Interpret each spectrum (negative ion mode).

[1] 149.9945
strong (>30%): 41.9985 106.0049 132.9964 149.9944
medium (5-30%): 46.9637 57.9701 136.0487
Ion formula probably C5N3O3-. RT = 639 s CE 77.

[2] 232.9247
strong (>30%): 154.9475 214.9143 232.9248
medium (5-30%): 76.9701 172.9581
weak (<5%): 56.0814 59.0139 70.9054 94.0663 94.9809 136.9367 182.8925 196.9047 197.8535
Reads as inorganic or metal-containing ion. Estimated probability 0.80. The spectrum may be mixed. RT = 637 s CE 77.

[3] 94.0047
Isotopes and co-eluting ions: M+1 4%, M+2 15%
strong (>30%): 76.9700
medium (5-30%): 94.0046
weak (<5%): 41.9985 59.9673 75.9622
Reads as inorganic or metal-containing ion. Estimated probability 0.80. RT = 639 s CE 77.

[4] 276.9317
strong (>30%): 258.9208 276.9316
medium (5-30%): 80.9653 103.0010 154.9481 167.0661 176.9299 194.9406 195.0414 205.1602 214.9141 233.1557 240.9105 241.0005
Reads as inorganic or metal-containing ion. Estimated probability 0.80. RT = 638 s CE 77.

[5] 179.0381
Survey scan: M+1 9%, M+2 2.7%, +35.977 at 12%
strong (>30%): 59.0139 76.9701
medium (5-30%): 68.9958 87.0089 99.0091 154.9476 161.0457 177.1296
Ion C6H11O4S-, likely [M-H]- of C6H12O4S; structure open. A better scan would help confirm this. Estimated probability 0.75. RT = 636 s CE 77.
Peak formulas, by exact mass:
59.0139: C2H3O2-
76.9701: CHO2S-
87.0089: C3H3O3-
99.0091: C4H3O3-

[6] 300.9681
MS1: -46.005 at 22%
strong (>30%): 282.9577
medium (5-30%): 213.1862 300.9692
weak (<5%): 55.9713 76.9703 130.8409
Reads as inorganic or metal-containing ion. Estimated probability 0.80. RT = 637 s CE 77.

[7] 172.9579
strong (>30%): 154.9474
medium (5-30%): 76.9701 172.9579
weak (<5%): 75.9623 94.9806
Reads as inorganic or metal-containing ion. Estimated probability 0.80. RT = 637 s CE 77.

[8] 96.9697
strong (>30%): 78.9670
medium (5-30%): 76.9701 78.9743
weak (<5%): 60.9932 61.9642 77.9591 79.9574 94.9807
Reads as inorganic or metal-containing ion. Estimated probability 0.80. The spectrum may be mixed. RT = 637 s CE 77.

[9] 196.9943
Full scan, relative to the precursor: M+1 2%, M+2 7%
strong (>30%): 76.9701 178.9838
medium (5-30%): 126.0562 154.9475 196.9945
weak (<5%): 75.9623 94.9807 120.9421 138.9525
Reads as inorganic or metal-containing ion. Estimated probability 0.80. RT = 637 s CE 77.

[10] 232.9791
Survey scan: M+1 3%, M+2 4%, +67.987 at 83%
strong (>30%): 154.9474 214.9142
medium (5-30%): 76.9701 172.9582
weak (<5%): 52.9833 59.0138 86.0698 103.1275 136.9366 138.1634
Reads as inorganic or metal-containing ion. Estimated probability 0.80. RT = 639 s CE 77.

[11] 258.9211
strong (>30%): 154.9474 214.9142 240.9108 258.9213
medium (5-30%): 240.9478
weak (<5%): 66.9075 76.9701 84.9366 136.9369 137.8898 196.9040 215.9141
Reads as inorganic or metal-containing ion. Estimated probability 0.80. RT = 638 s CE 77.

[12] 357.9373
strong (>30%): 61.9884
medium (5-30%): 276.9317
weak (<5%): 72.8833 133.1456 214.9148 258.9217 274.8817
Tentative formulas, best first: C7H6NO12P2-, score 0.21. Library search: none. RT = 638 s CE 77.

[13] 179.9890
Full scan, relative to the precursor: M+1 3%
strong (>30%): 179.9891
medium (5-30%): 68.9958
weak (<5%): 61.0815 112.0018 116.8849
Ion C3F6NO-, likely [M-H]- of C3HF6NO; structure open. A better scan would help confirm this. Estimated probability 0.74. RT = 639 s CE 77.
Structure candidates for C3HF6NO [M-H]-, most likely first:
N-(1,1,1,3,3,3-hexafluoropropan-2-ylidene)hydroxylamine, ON=C(C(F)(F)F)C(F)(F)F (0.21)
2,2,2-trifluoro-N-(trifluoromethyl)acetamide, O=C(NC(F)(F)F)C(F)(F)F (0.20)
none of these (0.59)
Peak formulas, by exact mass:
68.9958: CF3-
179.9891: C3F6NO- (precursor)

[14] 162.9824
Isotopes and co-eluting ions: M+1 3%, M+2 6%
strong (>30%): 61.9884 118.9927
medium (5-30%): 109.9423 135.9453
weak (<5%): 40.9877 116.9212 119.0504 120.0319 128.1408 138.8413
Ion formula probably C3F5O2-. Estimated probability 0.87. RT = 636 s CE 77.
Peak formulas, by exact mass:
118.9927: C2F5-

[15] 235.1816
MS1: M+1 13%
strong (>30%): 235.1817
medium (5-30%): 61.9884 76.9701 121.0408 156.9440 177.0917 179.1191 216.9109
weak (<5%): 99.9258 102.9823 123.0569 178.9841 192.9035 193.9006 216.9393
Mass differences fit C4H8 to 179.1191. Low-mass fragments fit 123.0569 C6H7N2O-. Formula: undetermined. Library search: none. RT = 636 s CE 77.

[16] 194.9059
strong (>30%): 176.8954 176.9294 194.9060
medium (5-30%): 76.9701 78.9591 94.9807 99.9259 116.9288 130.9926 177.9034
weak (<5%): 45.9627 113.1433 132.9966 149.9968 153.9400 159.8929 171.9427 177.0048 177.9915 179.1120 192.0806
Reads as inorganic or metal-containing ion. Estimated probability 0.80. RT = 637 s CE 77.

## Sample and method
Species: Mus musculus
MS platform: Thermo orbitrap exploris 240
Study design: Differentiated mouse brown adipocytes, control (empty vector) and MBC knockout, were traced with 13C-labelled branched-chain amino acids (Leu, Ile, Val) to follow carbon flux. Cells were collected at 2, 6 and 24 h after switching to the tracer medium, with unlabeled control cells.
Genotype: MBC knockout
Treatment: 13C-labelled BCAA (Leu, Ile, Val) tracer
Material: differentiated brown adipocytes
Time: 2 h
Run details: Cell
Project: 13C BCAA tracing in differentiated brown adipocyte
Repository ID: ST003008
